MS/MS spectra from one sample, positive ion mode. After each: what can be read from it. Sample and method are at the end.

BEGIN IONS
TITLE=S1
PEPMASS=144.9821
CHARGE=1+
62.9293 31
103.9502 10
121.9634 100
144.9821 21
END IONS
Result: Reads as inorganic or metal-containing ion. Confidence 0.80. RT 1328 s.

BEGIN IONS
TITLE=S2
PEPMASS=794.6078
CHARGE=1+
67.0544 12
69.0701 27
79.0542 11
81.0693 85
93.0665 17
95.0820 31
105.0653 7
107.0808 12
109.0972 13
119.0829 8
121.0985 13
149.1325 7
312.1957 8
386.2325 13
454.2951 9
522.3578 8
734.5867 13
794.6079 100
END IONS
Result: Low-mass fragments fit 107.0808 C3H11N2O2+, 105.0653 C3H9N2O2+, 81.0693 C6H9+, 79.0542 C6H7+, 69.0701 C5H9+, 67.0544 C5H7+. No formula scored well. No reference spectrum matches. RT 1331 s.

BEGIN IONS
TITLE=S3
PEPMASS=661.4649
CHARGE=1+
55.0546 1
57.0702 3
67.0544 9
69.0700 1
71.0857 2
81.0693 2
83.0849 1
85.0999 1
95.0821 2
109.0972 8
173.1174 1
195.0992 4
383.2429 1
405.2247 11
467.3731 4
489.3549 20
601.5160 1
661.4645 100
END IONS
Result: Fragment formulas: 489.3549 C30H49O5+, 195.0992 C9H16NaO3+, 67.0544 C5H7+, 57.0702 C4H9+. Ion formula probably C37H66NaO8+. RT 1337 s.

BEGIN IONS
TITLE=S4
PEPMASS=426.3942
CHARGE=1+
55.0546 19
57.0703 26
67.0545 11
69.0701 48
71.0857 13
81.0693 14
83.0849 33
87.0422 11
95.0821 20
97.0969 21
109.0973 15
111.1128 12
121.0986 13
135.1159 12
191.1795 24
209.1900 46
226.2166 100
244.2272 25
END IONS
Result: Fragments: 226.2166 C14H28NO+, 209.1900 C14H25O+, 83.0849 C6H11+, 69.0701 C5H9+. [M+H]+ of C26H51NO3; a weak lead is [(3R)-1-amino-1-oxotetradecan-3-yl] dodecanoate, CCCCCCCCCCCC(=O)OC(CCCCCCCCCCC)CC(N)=O or something close to it. Likely class: Fatty Acyls. Confidence 0.50. RT 1345 s.
Possible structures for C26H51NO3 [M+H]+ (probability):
  [(3R)-1-amino-1-oxotetradecan-3-yl] dodecanoate, CCCCCCCCCCCC(=O)OC(CCCCCCCCCCC)CC(N)=O, p=0.26
  other, p=0.74

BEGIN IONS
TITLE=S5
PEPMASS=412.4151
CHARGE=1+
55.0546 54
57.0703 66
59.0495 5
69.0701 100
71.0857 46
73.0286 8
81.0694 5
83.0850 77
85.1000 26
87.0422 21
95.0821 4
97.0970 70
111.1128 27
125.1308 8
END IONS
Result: Main product ions: 83.0850 C6H11+, 69.0701 C5H9+, 57.0703 C4H9+. Ion formula probably C26H54NO2+. Confidence 0.81. RT 1351 s.

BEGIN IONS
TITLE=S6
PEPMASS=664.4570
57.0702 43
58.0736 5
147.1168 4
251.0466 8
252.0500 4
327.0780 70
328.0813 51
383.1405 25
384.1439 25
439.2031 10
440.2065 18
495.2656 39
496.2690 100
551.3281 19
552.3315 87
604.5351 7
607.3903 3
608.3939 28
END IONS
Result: Composition C42H64O4P+; not identified further. The selected precursor is its M+1 isotope peak. RT 1370 s.

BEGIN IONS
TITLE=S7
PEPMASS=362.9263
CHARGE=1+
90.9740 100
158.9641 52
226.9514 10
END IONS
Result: Reads as salt cluster ion (C5H5O10Na6+). Confidence 0.94. RT 1379 s.

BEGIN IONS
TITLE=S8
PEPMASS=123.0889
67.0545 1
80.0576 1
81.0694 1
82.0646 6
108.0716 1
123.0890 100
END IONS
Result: No formula scored well. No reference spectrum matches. RT 1395 s.

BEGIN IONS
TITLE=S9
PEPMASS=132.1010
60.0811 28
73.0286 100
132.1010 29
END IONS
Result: Fragment formulas: 73.0286 C3H5O2+, 60.0811 C3H10N+. Likely formula C6H13NO2 ([M+H]+, ion C6H14NO2+). Confidence 0.77. RT 1396 s.

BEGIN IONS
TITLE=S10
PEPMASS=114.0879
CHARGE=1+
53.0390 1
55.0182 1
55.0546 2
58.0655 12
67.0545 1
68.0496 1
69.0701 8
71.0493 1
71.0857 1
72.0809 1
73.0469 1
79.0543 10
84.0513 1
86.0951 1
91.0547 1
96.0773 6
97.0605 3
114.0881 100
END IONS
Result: Losses from the precursor: NH3 to 97.0605, H2O to 96.0773. No formula scored well. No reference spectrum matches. RT 1414 s.

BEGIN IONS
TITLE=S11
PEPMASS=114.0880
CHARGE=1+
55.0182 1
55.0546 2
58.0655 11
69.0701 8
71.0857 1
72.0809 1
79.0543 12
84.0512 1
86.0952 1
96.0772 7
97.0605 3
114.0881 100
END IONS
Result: Losses from the precursor: NH3 to 97.0605, H2O to 96.0772. No formula scored well. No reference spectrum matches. RT 1453 s.

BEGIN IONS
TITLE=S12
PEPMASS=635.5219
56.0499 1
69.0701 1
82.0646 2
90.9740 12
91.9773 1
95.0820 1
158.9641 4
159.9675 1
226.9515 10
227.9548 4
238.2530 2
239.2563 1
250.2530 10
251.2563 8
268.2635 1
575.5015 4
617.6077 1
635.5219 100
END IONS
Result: Low-mass fragments fit 82.0646 C5H8N+, 69.0701 C5H9+. No formula scored well. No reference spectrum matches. RT 1461 s.

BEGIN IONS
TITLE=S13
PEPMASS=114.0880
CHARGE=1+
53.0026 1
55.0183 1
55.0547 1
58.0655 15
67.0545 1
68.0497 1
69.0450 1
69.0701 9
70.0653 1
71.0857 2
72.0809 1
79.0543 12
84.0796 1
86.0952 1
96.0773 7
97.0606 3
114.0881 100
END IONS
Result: Losses from the precursor: NH3 to 97.0606, H2O to 96.0773. No formula scored well. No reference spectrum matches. RT 1493 s.

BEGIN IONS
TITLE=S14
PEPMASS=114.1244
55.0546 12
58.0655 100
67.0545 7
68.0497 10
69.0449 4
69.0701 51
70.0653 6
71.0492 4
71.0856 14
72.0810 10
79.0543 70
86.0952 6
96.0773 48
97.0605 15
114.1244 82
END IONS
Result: No formula scored well. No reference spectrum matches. RT 1552 s.

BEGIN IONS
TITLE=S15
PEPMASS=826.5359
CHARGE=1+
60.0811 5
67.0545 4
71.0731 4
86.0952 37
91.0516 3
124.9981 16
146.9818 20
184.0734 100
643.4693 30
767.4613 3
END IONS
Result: A weak lead: PC 40:10, C48H76NO8P, [M+H]+. Another ion of the same compound would help confirm this. Confidence 0.76. RT 1562 s.

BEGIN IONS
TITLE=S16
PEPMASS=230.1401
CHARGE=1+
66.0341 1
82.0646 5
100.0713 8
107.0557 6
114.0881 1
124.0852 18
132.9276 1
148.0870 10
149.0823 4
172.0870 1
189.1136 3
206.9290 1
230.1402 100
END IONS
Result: Ion formula probably C12H16N5+. The call may need more than this one scan. RT 1566 s.

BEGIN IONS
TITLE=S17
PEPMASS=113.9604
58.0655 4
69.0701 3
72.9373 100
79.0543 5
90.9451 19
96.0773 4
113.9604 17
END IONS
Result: Reads as inorganic or metal-containing ion. Confidence 0.80. RT 1568 s.

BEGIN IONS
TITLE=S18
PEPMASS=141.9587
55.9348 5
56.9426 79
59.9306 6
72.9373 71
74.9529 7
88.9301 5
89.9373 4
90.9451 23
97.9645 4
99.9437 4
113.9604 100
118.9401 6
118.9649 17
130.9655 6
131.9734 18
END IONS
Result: Reads as inorganic or metal-containing ion. Confidence 0.80. RT 1568 s.

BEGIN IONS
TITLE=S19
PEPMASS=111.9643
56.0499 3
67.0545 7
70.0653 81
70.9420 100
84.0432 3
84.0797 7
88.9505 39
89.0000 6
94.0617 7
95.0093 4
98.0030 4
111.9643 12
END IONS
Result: No formula scored well. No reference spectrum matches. RT 1602 s.

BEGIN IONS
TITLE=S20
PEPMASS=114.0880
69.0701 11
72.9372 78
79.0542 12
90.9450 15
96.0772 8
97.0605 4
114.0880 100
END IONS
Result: Losses from the precursor: H2O to 96.0772. No formula scored well. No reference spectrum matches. RT 1611 s.

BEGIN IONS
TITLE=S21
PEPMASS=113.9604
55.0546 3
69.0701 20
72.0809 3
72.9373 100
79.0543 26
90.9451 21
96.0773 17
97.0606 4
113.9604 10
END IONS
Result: No formula scored well. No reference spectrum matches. RT 1640 s.

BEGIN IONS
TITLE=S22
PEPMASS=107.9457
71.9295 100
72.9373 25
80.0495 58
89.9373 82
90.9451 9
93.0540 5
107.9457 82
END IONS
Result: No formula scored well. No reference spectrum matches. RT 1673 s.

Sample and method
Species: Caenorhabditis elegans
Acquired on: Q Exactive HF
Run details: method: positive ion mode; material: spent medium (exo-metabolome); genotype: cest-33 mutant
Study: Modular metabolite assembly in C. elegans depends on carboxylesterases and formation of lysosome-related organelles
